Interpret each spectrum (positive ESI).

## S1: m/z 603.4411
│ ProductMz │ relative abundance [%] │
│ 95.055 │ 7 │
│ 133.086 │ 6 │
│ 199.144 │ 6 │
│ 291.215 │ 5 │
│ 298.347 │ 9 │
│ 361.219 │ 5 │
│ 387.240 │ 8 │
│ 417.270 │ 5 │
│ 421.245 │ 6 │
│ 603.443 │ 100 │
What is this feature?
Ion formula probably C31H64NaO9+. Another ion of the same compound would help confirm this. Eluted at 7.7 min.

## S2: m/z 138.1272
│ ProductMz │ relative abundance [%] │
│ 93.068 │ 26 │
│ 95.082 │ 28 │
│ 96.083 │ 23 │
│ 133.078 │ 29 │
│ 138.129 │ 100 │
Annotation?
Ion formula probably C9H16N+. Eluted at 4.8 min.

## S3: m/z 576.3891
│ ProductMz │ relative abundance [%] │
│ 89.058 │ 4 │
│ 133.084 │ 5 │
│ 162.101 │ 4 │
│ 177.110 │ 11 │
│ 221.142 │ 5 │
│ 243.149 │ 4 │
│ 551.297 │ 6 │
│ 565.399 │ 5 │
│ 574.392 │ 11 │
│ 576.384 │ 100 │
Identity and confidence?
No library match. Formula: undetermined. By mass alone: 89.058 C4H9O2+. Often a marker: 89.058 (polyethylene glycol unit); isomers are possible. Eluted at 8.3 min.

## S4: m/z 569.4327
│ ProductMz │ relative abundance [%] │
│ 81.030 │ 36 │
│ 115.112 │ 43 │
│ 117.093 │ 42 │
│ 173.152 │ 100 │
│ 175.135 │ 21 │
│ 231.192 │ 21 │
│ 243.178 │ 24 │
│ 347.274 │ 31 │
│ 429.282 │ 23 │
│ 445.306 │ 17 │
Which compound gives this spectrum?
Ion formula probably C29H61O10+. Eluted at 8.7 min.
Peaks: 173.152 C10H21O2+; 117.093 C6H13O2+; 115.112 C7H15O+

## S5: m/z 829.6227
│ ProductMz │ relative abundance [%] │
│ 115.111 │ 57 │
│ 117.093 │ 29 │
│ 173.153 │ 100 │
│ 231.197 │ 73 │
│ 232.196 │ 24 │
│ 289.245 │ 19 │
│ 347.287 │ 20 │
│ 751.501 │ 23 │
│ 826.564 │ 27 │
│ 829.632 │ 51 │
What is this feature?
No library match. Formula: undetermined. By mass alone: 117.093 C6H13O2+. Eluted at 7.7 min.

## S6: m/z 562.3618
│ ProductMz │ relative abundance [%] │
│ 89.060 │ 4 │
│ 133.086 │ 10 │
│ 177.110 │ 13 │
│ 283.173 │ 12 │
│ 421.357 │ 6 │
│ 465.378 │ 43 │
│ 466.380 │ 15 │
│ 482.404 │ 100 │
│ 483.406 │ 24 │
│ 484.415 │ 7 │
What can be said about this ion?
Ion formula probably C25H56NO10S+. Eluted at 6.2 min.

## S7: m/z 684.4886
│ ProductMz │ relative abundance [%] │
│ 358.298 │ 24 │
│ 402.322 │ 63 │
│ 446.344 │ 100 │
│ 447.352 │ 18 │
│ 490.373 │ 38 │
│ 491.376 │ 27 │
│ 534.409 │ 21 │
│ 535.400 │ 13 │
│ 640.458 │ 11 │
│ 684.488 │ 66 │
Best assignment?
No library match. Tentative formulas, best first: C38H70NO7S+ (score 0.10, explains 93%). Eluted at 5.4 min.

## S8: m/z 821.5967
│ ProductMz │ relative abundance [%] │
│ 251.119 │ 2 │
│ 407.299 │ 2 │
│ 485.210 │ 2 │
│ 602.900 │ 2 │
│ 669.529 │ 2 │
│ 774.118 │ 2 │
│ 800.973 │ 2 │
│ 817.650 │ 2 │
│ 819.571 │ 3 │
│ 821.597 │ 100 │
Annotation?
Ion formula probably C42H86NaO13+. Another ion of the same compound would help confirm this. Eluted at 8.4 min.

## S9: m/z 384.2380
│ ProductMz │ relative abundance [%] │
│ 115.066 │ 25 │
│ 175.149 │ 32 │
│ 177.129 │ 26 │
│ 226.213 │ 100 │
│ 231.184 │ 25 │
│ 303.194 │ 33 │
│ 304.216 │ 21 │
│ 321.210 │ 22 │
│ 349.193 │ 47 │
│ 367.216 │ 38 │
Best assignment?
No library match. Formula: undetermined. Eluted at 4.7 min.

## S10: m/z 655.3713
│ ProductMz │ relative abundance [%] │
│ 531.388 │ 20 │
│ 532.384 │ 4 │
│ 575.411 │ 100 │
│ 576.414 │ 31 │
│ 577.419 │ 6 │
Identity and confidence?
[M+Na]+ of C29H60O12S; a weak lead is CCCCCCCCCCCCCOCCOCCOCCOCCOCCOCCOCCOCCOS(=O)(=O)O or something close to it. Likely class: Organic sulfuric acids and derivatives. Eluted at 6.2 min.
Peaks: 575.411 C29H60NaO9+ loss of SO3; 531.388 C27H56NaO8+
Candidates for C29H60O12S [M+Na]+, with the chance of each: CCCCCCCCCCCCCOCCOCCOCCOCCOCCOCCOCCOCCOS(=O)(=O)O 54%; none of these 46%

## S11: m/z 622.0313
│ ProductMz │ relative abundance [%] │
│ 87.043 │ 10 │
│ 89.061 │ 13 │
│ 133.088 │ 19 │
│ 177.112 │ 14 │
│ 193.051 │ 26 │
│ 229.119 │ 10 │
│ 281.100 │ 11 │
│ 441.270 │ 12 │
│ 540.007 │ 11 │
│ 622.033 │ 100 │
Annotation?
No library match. Formula: undetermined. By mass alone: 89.061 C4H9O2+, 87.043 C4H7O2+. Often a marker: 89.061 (polyethylene glycol unit); isomers are possible. Eluted at 4.7 min.

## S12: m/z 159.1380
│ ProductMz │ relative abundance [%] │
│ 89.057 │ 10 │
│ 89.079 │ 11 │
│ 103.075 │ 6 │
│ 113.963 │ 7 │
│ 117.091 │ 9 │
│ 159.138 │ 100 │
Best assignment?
Likely formula C9H18O2 ([M+H]+, ion C9H19O2+). Eluted at 5.1 min.

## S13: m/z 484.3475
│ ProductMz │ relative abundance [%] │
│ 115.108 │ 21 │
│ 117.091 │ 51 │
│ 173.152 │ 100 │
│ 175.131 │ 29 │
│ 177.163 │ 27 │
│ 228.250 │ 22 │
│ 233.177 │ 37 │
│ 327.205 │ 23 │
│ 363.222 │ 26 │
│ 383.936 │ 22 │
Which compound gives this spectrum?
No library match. Tentative formulas, best first: C23H50NO9+ (score 0.11, explains 56%). Eluted at 8.2 min.

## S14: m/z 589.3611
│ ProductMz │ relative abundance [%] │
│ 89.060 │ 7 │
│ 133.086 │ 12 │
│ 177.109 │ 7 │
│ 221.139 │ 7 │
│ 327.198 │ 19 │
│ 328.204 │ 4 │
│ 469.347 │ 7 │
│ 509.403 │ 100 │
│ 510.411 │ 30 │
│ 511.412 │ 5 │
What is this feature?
Ion formula probably C27H57O11S+. Another ion of the same compound would help confirm this. Eluted at 6.2 min.
Peaks: 509.403 C27H57O8+ loss of SO3; 327.198 C14H31O8+; 221.139 C10H21O5+; 133.086 C6H13O3+; 89.060 C4H9O2+

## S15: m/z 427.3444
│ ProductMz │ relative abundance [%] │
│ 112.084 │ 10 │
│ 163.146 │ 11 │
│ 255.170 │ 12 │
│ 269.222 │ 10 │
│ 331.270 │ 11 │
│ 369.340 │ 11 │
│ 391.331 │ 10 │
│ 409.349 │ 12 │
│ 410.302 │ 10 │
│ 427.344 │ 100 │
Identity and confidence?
Ion formula probably C23H48NaO5+. Another ion of the same compound would help confirm this. Eluted at 7.8 min.

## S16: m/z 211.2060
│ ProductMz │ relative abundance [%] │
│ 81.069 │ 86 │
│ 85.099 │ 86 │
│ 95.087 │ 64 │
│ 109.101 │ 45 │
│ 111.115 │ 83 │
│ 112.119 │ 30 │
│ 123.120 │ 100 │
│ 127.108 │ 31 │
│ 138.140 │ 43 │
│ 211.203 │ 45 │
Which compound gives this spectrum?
Ion formula probably C14H27O+. May be an in-source fragment. Eluted at 7.0 min.
Peaks: 111.115 C8H15+; 109.101 C8H13+; 95.087 C7H11+; 85.099 C6H13+; 81.069 C6H9+

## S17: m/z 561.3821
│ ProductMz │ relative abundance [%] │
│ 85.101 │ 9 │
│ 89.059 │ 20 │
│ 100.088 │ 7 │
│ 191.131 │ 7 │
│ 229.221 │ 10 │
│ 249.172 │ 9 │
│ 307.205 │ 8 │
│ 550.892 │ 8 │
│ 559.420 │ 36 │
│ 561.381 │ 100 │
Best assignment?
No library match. Formula: undetermined. By mass alone: 89.059 C4H9O2+, 85.101 C6H13+. Often a marker: 89.059 (polyethylene glycol unit); isomers are possible. Eluted at 7.6 min.

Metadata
Source: Homo sapiens
Acquired on: maXis
Preparation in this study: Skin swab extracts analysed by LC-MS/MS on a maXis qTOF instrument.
Material: skin swab extract
Title: skin swabs
